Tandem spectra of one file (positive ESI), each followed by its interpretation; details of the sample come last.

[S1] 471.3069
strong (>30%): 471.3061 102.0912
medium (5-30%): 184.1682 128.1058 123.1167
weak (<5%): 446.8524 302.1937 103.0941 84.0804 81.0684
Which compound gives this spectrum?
Ion C24H43N2O7+, likely [M+H]+ of C24H42N2O7; structure open. Observed at 4.7 min.
Fragment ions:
  102.0912 = C5H12NO+
  123.1167 = C9H15+
  128.1058 = C7H14NO+
  471.3061 = C24H43N2O7+ (precursor)

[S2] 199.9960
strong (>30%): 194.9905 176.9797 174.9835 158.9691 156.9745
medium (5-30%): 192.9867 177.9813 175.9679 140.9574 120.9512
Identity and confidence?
Reads as inorganic or metal-containing ion. Observed at 4.7 min.

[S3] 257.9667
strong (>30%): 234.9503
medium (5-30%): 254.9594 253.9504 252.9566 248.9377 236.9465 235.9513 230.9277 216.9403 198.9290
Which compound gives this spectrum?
Reads as inorganic or metal-containing ion. Observed at 4.8 min.

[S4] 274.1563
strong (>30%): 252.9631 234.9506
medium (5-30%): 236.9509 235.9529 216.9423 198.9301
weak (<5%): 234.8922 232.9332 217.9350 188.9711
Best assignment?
Reads as inorganic or metal-containing ion. Observed at 4.9 min.

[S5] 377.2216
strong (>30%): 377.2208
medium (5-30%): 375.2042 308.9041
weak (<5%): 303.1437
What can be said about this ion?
Ion formula probably C24H29N2O2+. This scan alone may not settle the call. Observed at 5.0 min.

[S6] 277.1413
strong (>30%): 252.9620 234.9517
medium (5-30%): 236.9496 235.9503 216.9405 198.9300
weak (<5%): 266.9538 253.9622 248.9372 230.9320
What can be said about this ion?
Reads as inorganic or metal-containing ion. Observed at 5.0 min.

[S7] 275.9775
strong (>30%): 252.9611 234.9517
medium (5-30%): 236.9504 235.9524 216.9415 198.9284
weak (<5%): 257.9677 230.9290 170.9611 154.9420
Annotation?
Reads as inorganic or metal-containing ion. Observed at 5.1 min.

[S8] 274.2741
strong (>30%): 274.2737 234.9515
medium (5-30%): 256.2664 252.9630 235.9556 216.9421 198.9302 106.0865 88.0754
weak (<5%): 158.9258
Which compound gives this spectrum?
The ion is C16H36NO2+. Much of the strong signal is not assigned to this ion. Observed at 5.2 min.

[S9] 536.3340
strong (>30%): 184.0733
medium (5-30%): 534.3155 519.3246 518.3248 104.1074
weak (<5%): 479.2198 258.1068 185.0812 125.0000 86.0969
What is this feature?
Ion C26H51NO8P+, likely [M+H]+ of C26H50NO8P; structure open. Class: Glycerophospholipids. Observed at 5.3 min.
Fragment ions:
  86.0969 = C5H12N+
  104.1074 = C5H14NO+
  125.0000 = C2H6O4P+
  184.0733 = C5H15NO4P+
  518.3248 = C26H49NO7P+

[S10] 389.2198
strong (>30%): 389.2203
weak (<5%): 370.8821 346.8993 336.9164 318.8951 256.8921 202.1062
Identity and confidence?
Ion formula probably C23H30N2NaO2+. This scan alone may not settle the call. Observed at 5.4 min.

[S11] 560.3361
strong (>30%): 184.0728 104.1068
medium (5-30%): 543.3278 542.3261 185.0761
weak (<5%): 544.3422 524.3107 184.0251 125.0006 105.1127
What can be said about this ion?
Likely the lipid LPC 20:4;O (C28H50NO8P, [M+H]+). Observed at 5.5 min.
Fragment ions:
  104.1068 = C5H14NO+
  184.0728 = C5H15NO4P+

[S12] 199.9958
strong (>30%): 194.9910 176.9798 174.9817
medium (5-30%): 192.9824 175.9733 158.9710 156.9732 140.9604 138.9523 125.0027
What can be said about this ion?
Reads as inorganic or metal-containing ion. Observed at 5.5 min.

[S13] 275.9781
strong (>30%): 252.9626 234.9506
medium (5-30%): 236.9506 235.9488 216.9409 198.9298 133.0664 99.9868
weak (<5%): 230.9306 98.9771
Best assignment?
Reads as inorganic or metal-containing ion. Observed at 5.6 min.

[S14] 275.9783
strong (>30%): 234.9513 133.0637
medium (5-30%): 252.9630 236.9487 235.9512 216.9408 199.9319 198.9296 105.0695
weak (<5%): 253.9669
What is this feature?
Reads as inorganic or metal-containing ion. Observed at 5.6 min.

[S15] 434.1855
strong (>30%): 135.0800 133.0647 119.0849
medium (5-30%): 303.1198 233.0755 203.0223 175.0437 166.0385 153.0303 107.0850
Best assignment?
No formula scored well. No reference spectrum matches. Observed at 5.7 min.

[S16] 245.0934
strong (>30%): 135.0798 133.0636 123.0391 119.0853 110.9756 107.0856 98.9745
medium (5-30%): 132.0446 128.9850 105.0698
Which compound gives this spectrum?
No formula scored well. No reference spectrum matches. Observed at 5.7 min.

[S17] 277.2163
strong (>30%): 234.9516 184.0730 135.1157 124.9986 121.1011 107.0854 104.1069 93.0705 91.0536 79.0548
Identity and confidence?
No formula scored well. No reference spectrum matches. Observed at 6.2 min.

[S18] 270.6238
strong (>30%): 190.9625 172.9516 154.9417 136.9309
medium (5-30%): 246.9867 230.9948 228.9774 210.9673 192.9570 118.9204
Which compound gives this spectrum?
Reads as inorganic or metal-containing ion. Observed at 6.3 min.

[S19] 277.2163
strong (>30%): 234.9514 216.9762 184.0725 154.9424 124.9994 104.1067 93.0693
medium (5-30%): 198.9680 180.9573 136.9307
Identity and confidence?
No formula scored well. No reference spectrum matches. Observed at 6.3 min.

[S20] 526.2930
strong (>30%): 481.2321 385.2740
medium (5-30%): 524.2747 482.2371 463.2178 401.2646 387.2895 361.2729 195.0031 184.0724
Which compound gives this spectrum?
The ion is C27H45NO7P+. Class: Glycerophospholipids. This scan alone may not settle the call. Observed at 6.3 min.
Fragment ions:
  184.0724 = C5H15NO4P+
  361.2729 = C23H37O3+
  385.2740 = C25H37O3+
  387.2895 = C25H39O3+
  481.2321 = C25H38O7P+

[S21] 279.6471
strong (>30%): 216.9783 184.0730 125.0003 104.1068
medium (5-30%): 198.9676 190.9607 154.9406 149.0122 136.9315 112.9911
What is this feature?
No formula scored well. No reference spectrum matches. Observed at 6.3 min.

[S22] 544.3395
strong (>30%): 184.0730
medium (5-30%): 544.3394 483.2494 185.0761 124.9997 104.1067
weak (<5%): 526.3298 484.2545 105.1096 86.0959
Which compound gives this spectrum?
Likely the lipid LPC 20:4 (C28H50NO7P, [M+H]+). Observed at 6.3 min.
Fragment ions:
  86.0959 = C5H12N+
  104.1067 = C5H14NO+
  124.9997 = C2H6O4P+
  184.0730 = C5H15NO4P+
  544.3394 = C28H51NO7P+ (precursor)

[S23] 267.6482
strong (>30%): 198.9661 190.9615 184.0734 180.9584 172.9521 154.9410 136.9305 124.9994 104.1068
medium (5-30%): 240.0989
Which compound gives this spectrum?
Reads as inorganic or metal-containing ion. This scan alone may not settle the call. Observed at 6.3 min.

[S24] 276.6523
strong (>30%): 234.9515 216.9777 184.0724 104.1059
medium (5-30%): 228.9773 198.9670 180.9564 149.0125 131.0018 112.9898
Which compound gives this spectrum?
Reads as inorganic or metal-containing ion. This scan alone may not settle the call. Observed at 6.4 min.

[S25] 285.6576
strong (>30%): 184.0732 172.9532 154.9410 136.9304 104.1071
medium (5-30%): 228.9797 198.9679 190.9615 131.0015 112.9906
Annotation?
Reads as inorganic or metal-containing ion. This scan alone may not settle the call. Observed at 6.4 min.

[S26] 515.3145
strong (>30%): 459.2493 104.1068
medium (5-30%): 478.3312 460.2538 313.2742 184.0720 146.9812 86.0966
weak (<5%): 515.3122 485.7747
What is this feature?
Neutral losses: C4H8 to 459.2493. No formula scored well. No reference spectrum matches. Observed at 6.4 min.

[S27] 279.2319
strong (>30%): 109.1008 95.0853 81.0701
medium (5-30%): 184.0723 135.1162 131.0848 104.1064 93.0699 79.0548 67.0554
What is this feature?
Likely the lipid FA 18:3 (C18H30O2, [M+H]+). Observed at 6.4 min.
Fragment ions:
  79.0548 = C6H7+
  81.0701 = C6H9+
  93.0699 = C7H9+
  95.0853 = C7H11+
  109.1008 = C8H13+
  131.0848 = C10H11+
  135.1162 = C10H15+

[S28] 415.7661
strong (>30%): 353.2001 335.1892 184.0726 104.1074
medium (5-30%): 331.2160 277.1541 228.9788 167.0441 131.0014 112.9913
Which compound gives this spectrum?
No formula scored well. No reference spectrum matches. Observed at 6.5 min.

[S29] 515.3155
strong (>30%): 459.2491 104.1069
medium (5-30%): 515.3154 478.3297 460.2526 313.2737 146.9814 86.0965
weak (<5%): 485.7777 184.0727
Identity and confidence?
No formula scored well. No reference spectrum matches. Observed at 6.5 min.

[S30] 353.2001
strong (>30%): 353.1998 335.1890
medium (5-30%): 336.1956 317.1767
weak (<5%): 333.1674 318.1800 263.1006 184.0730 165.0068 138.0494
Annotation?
Neutral losses: H2O to 335.1890. Tentative formulas, best first: C16H33O6S+ (71% of fragment height). The first would be C16H32O6S as [M+H]+. If C16H33O6S+: peaks explained: 335.1890 C16H31O5S+, 317.1767 C16H29O4S+. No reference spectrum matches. Observed at 6.5 min.

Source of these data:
Species: Mus musculus
Mass spectrometer: impact
Preparation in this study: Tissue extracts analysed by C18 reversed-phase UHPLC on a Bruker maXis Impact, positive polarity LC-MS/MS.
Run details: method: C18 RP-UHPLC positive maXis Impact; treatment: Candida colonization; material: uterus
Keywords: SEED Grants, Mouse, Metabolomics, Vaginal Microbiome
MassIVE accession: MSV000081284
